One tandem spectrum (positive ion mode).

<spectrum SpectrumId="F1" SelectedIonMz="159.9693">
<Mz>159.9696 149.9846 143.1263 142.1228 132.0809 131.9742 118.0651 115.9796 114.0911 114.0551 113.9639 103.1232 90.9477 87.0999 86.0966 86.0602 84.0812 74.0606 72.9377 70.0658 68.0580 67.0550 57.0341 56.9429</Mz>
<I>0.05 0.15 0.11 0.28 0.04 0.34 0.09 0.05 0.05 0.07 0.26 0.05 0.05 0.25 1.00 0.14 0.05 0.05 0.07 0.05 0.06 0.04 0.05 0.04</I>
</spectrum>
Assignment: Probably not a sample metabolite as such: iron adduct ion, FeC3H6NO3+. A better scan would help confirm this. Estimated probability 0.95. The spectrum may be mixed. RT = 1.1 min CE 30.

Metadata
Mass spectrometer: Thermo Scientific Q Exactive Plus
Repository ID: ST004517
